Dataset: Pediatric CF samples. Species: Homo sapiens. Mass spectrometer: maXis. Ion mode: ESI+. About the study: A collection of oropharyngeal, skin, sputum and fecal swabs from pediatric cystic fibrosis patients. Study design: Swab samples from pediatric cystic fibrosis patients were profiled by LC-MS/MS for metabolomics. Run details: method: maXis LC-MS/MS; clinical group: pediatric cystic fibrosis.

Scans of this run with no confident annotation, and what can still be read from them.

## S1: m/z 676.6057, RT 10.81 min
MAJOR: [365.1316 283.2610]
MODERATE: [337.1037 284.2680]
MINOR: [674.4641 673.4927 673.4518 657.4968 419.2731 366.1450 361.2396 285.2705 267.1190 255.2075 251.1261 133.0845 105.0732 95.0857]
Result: [M+NH4]+ of C39H78O7; a weak lead is CCCCCCCCCCCCCCCC(=O)OCCOCCOCCOCCOCCOCCCCCCCCCCCCC or something close to it.
Possible structures for C39H78O7 [M+NH4]+ (probability): CCCCCCCCCCCCCCCC(=O)OCCOCCOCCOCCOCCOCCCCCCCCCCCCC (0.69) | other (0.31)
Annotated peaks: 283.2610 C18H35O2+

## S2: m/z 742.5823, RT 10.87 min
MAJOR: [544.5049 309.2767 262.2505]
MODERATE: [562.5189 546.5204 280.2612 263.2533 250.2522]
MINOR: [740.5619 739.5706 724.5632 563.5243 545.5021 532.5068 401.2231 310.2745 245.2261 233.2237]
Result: The ion is C42H80NO9+.

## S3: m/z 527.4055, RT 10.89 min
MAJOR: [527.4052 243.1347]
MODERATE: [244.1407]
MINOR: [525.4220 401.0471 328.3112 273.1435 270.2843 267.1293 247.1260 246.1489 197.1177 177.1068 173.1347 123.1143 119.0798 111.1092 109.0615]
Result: Best ion formula, uncertain: C32H56NaO4+. Another ion of the same compound would help confirm this.
Annotated peaks: 109.0615 C5H10NaO+ | 243.1347 C14H20NaO2+ | 527.4052 C32H56NaO4+ (precursor)

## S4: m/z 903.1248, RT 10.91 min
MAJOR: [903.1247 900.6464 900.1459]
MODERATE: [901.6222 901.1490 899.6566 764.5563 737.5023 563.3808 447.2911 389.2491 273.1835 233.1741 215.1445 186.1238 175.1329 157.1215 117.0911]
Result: Low-mass fragments fit 117.0911 C6H13O2+. No confident formula. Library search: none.

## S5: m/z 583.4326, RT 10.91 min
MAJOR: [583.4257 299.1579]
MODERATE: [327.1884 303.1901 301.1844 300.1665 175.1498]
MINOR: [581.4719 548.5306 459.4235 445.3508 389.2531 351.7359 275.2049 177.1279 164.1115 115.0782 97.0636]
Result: No confident formula. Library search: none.

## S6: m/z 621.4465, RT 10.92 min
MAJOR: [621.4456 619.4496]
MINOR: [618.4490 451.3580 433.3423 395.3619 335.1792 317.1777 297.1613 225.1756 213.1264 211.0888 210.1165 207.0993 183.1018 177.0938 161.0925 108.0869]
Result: Best ion formula, uncertain: C38H62NaO5+. Another ion of the same compound would help confirm this.

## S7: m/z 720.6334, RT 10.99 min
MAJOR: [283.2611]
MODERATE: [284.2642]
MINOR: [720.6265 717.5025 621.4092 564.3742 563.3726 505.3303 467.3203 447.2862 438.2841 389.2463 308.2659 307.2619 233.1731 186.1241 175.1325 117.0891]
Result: [M+NH4]+ of C41H82O8; a weak lead is CCCCCCCCCCCCCCCC(=O)OCCOCCOCCOCCOCCOCCOCCCCCCCCCCCCC or something close to it. This scan alone may not settle the call.
Possible structures for C41H82O8 [M+NH4]+ (probability): CCCCCCCCCCCCCCCC(=O)OCCOCCOCCOCCOCCOCCOCCCCCCCCCCCCC (0.59) | other (0.41)
Annotated peaks: 175.1325 C9H19O3+ | 233.1731 C12H25O4+ | 283.2611 C18H35O2+ | 307.2619 C20H35O2+ | 720.6265 C41H86NO8+ (precursor)

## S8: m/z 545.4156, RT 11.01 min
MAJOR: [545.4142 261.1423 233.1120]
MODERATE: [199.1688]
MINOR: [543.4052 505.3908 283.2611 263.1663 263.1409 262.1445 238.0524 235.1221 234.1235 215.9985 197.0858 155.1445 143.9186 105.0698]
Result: Best ion formula, uncertain: C32H58NaO5+. This scan alone may not settle the call.

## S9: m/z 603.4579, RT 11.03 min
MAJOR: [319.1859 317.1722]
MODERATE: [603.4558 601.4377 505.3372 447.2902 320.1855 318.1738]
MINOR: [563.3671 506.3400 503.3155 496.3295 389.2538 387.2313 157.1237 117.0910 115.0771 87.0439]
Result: Best ion formula, uncertain: C35H64NaO6+.
Possible structures for C35H64O6 [M+Na]+ (probability): Giganin, CCCCCCCCCCCCCCC(O)C(O)CCC=CCCC(O)CCCCCC(O)CC1=CC(C)OC1=O (0.10) | Murisolin, CCCCCCCCCCCCC(O)C1CCC(C(O)CCCCCCCCCCC(O)CC2=CC(C)OC2=O)O1 (0.05) | CCCCCCCCCCCCCCC(O)C1CC(O)C(CCCCCCCCCC(O)CC2=CC(C)OC2=O)O1 (0.04) | Corossoline, CCCCCCCCCCCCC(O)C1CCC(C(O)CCCCC(O)CCCCCCCC2=CC(C)OC2=O)O1 (0.04) | Longifolicin, CCCCCCCCCCCCCCC(O)C1CCC(C(O)CCC(O)CCCCCCCC2=CC(C)OC2=O)O1 (0.03) | other (0.74)
Annotated peaks: 87.0439 C4H7O2+ | 117.0910 C6H13O2+ | 319.1859 C17H28NaO4+ | 603.4558 C35H64NaO6+ (precursor)

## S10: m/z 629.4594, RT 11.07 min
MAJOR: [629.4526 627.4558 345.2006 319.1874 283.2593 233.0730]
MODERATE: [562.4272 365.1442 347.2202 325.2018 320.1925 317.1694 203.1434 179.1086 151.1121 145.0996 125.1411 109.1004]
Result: Low-mass fragments fit 151.1121 C10H15O+, 109.1004 C8H13+. No confident formula. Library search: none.

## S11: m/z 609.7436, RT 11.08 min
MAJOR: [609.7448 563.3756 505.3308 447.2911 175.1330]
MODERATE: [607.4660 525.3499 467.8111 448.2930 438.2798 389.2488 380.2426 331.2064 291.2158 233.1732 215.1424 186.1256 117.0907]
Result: Low-mass fragments fit 117.0907 C6H13O2+. No confident formula. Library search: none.

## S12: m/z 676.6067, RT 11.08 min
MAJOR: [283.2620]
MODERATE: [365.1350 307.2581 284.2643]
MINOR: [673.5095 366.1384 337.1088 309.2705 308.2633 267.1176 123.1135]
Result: Likely CCCCCCCCCCCCCCCC(=O)OCCOCCOCCOCCOCCOCCCCCCCCCCCCC or a close isomer (C39H78O7, [M+NH4]+).
Possible structures for C39H78O7 [M+NH4]+ (probability): CCCCCCCCCCCCCCCC(=O)OCCOCCOCCOCCOCCOCCCCCCCCCCCCC (0.70) | other (0.30)
Annotated peaks: 283.2620 C18H35O2+

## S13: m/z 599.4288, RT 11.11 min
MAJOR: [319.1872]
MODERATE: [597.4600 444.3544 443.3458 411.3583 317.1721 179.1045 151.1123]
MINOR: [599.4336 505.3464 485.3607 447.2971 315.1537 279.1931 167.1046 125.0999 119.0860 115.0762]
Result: Best ion formula, uncertain: C37H59O6+. This scan alone may not settle the call.

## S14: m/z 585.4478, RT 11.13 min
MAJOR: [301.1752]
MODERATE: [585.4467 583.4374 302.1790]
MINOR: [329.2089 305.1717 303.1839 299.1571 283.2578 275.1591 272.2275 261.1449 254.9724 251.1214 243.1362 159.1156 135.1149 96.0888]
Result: Best ion formula, uncertain: C37H61O5+. This scan alone may not settle the call. Much of the strong signal is not assigned to this ion.

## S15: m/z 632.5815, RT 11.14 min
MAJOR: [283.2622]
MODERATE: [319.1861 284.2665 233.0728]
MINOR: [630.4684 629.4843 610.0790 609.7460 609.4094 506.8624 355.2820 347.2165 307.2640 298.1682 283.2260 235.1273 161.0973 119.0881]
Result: [M+NH4]+ of C37H74O6; a weak lead is CCCCCCCCCCCCCCCC(=O)OCCOCCOCCOCCOCCCCCCCCCCCCC or something close to it. Class: Fatty Acyls. This scan alone may not settle the call.
Possible structures for C37H74O6 [M+NH4]+ (probability): CCCCCCCCCCCCCCCC(=O)OCCOCCOCCOCCOCCCCCCCCCCCCC (0.36) | other (0.64)
Annotated peaks: 283.2260 C17H31O3+ | 283.2622 C18H35O2+

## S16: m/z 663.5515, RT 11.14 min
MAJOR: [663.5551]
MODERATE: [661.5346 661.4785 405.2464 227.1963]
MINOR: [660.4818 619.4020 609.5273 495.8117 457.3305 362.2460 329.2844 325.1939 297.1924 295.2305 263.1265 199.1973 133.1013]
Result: Best ion formula, uncertain: C41H75O6+. This scan alone may not settle the call.

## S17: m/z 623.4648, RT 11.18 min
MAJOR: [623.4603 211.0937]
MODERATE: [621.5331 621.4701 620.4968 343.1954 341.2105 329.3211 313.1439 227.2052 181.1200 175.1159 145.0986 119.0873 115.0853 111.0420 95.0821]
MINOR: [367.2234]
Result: Best ion formula, uncertain: C38H64NaO5+. Another ion of the same compound would help confirm this.

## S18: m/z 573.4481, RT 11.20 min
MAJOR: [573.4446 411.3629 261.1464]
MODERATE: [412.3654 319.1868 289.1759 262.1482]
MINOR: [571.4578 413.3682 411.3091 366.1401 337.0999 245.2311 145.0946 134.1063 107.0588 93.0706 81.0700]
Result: The ion is C36H61O5+. This scan alone may not settle the call.
Annotated peaks: 81.0700 C6H9+ | 261.1464 C16H21O3+ | 411.3091 C24H43O5+ (loss of C12H18) | 411.3629 C29H47O+ (loss of C7H14O4) | 573.4446 C36H61O5+ (precursor)

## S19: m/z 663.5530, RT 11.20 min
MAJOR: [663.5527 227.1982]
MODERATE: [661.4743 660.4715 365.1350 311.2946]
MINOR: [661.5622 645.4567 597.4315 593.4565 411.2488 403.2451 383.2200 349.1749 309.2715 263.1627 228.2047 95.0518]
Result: Best ion formula, uncertain: C41H75O6+. This scan alone may not settle the call.

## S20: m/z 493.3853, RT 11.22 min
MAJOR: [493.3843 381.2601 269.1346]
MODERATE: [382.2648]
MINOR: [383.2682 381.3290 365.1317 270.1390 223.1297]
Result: Ion C28H54NaO5+, likely [M+Na]+ of C28H54O5; structure open.
Possible structures for C28H54O5 [M+Na]+ (probability): 2-ethylhexyl 6-[6-(2-ethylhexoxy)-6-oxohexoxy]hexanoate, CCCCC(CC)COC(=O)CCCCCOCCCCCC(=O)OCC(CC)CCCC (0.21) | CCCCC(CC)COC(=O)CC(OCC(CC)CCCC)C(=O)OCC(CC)CCCC (in silico) (0.03) | other (0.76)
Annotated peaks: 223.1297 C11H20NaO3+ | 269.1346 C12H22NaO5+ | 381.2601 C20H38NaO5+ (loss of C8H16) | 493.3843 C28H54NaO5+ (precursor)

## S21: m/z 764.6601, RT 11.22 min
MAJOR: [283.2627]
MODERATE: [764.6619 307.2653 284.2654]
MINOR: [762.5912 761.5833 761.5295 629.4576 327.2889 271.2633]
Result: Best ion formula, uncertain: C43H90NO9+.
Possible structures for C43H86O9 [M+NH4]+ (probability): CCCCCCCCCCCCCCCC(=O)OCCOCCOCCOCCOCCOCCOCCOCCCCCCCCCCCCC (0.48) | other (0.52)
Annotated peaks: 283.2627 C18H35O2+ | 764.6619 C43H90NO9+ (precursor)

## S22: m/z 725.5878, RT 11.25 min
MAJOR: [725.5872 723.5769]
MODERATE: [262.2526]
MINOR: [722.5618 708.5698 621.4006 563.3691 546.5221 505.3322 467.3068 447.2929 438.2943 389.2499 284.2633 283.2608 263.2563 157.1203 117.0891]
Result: Best ion formula, uncertain: C41H82NaO8+. Another ion of the same compound would help confirm this.

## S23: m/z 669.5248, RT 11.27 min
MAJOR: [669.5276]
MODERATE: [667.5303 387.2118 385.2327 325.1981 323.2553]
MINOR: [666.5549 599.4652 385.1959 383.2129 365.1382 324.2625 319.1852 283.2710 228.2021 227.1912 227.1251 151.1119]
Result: Low-mass fragments fit 151.1119 C10H15O+. No confident formula. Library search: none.

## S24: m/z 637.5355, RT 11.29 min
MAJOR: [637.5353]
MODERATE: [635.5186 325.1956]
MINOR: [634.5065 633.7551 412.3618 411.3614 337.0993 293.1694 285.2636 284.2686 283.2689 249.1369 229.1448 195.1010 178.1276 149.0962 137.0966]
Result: Best ion formula, uncertain: C39H73O6+. This scan alone may not settle the call.

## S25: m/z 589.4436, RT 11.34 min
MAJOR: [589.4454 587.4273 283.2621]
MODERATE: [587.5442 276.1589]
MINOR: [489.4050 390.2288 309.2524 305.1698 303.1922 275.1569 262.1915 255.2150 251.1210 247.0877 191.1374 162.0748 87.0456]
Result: Best ion formula, uncertain: C36H61O6+. This scan alone may not settle the call.
